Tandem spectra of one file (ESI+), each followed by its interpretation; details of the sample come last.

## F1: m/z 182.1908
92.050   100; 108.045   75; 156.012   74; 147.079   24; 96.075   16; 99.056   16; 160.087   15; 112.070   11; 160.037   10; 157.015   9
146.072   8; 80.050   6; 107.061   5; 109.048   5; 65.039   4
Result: Best ion formula, uncertain: C12H24N+. Much of the strong signal is not assigned to this ion.

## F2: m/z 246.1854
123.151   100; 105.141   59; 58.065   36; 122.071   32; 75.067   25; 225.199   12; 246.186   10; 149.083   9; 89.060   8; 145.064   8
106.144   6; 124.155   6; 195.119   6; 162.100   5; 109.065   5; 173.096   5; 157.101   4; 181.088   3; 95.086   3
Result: Best ion formula, uncertain: C16H24NO+. Much of the strong signal is not assigned to this ion.

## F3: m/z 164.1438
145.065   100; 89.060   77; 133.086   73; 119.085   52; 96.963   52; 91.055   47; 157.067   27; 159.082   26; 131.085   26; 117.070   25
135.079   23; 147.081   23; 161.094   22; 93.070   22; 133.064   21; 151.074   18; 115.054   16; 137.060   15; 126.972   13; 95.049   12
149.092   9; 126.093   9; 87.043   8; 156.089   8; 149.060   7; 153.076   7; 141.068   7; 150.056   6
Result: Best ion formula, uncertain: C11H18N+. Much of the strong signal is not assigned to this ion.

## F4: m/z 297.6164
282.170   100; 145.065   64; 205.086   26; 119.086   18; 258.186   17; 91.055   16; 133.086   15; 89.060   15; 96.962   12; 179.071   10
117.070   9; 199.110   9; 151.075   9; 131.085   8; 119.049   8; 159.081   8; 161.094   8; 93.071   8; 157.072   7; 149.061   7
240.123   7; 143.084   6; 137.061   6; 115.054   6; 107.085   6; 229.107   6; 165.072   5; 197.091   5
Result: Small ions: 93.071 C7H9+, 91.055 C7H7+, 89.060 C4H9O2+. Possible markers: 91.055 (benzyl or tropylium).

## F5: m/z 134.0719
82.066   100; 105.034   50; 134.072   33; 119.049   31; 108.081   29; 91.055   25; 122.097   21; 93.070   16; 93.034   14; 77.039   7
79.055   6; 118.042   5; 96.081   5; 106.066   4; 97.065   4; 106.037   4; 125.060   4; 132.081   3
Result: Best ion formula, uncertain: C7H8N3+. Much of the strong signal is not assigned to this ion.

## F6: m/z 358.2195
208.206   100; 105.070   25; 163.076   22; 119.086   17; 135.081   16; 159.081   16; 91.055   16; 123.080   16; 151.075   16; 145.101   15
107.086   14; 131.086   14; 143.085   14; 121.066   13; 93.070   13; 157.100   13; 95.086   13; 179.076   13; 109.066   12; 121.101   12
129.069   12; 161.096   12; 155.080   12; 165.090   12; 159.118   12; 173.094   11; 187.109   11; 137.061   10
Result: Small ions: 159.118 C12H15+, 145.101 C11H13+, 135.081 C9H11O+, 131.086 C10H11+, 121.101 C9H13+, 121.066 C8H9O+, 119.086 C9H11+, 109.066 C7H9O+, 107.086 C8H11+, 105.070 C8H9+, 95.086 C7H11+, 93.070 C7H9+, 91.055 C7H7+. Possible markers: 91.055 (benzyl or tropylium).

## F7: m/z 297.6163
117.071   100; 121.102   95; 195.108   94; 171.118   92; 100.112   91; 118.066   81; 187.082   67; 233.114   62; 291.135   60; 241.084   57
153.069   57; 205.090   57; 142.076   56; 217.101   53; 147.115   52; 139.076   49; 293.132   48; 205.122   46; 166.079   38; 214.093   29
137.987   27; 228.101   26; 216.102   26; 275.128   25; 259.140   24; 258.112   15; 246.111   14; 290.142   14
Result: No confident match or formula.

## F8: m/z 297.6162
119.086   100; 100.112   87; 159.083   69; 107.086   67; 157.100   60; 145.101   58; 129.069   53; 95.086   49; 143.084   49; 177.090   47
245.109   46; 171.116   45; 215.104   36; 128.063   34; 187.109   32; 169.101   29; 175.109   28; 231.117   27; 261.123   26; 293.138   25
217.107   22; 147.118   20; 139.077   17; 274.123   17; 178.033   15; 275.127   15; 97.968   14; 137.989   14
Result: Small ions: 95.086 C7H11+.

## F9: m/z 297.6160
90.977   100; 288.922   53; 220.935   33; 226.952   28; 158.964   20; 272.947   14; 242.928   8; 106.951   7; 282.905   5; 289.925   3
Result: Reads as inorganic or metal-containing ion.

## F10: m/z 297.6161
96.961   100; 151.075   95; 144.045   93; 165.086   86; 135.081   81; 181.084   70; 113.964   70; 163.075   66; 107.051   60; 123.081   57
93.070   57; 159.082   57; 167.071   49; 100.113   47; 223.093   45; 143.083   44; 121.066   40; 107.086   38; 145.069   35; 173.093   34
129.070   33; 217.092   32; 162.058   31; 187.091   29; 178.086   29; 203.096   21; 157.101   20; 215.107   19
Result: Small ions: 93.070 C7H9+.

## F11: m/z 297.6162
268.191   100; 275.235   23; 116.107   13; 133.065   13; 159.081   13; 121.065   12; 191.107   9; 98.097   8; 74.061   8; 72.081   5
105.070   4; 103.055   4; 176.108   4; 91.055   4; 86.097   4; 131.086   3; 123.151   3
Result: Small ions: 74.061 C3H8NO+.

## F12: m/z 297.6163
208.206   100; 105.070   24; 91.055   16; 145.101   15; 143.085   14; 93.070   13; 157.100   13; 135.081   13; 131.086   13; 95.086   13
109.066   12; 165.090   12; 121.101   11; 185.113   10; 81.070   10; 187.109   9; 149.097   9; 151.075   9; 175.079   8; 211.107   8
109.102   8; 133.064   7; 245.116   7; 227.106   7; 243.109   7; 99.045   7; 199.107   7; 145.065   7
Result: Small ions: 95.086 C7H11+, 93.070 C7H9+, 91.055 C7H7+, 81.070 C6H9+. Possible markers: 91.055 (benzyl or tropylium).

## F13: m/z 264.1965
264.196   100 [C16H26NO2+ precursor]; 133.065   66 [C9H9O+]; 121.065   57 [C8H9O+]; 159.081   52; 123.151   35; 105.070   27 [C8H9+]; 91.055   21 [C7H7+]; 105.141   20; 103.055   20 [C8H7+]; 58.065   12 [C3H8N+]
135.081   12 [C9H11O+]; 144.057   12 [C10H8O+•]; 141.070   9 [C11H9+]; 75.067   9; 129.070   8 [C10H9+]; 198.038   7; 115.055   6 [C9H7+]; 117.070   5 [C9H9+]; 225.199   4; 246.186   4 [C16H24NO+ (H2O lost)]
180.082   3; 227.148   3; 149.083   3; 89.060   3; 239.077   3; 132.089   2; 106.144   2; 124.155   2
Result: C16H26NO2+; most likely C16H25NO2 as [M+H]+. No structure assigned.
Candidates for C16H25NO2 [M+H]+, with the chance of each: COc1ccc(C(CN(C)C)C2(O)CCCC2)cc1 (0.14) | N-Desmethylvenlafaxine, CNCC(c1ccc(OC)cc1)C1(O)CCCCC1 (0.14) | Desvenlafaxine, CN(C)CC(c1ccc(O)cc1)C1(O)CCCCC1 (0.04) | other (0.68)

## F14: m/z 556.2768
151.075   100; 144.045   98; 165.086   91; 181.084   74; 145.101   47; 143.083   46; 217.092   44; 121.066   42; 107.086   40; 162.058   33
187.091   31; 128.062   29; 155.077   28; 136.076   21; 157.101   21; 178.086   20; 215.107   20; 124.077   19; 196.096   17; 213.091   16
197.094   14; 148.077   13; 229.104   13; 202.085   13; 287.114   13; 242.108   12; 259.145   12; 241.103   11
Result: Small ions: 157.101 C12H13+, 145.101 C11H13+, 121.066 C8H9O+, 107.086 C8H11+.

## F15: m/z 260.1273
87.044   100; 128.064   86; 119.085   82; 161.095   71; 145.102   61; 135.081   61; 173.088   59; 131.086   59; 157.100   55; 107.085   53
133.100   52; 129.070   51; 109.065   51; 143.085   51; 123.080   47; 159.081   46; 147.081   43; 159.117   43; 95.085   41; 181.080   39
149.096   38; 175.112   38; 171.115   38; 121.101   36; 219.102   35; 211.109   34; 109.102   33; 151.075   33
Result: Small ions: 159.117 C12H15+, 145.102 C11H13+, 143.085 C11H11+, 131.086 C10H11+, 129.070 C10H9+, 121.101 C9H13+, 119.085 C9H11+, 109.102 C8H13+, 109.065 C7H9O+, 107.085 C8H11+, 95.085 C7H11+, 87.044 C4H7O2+.
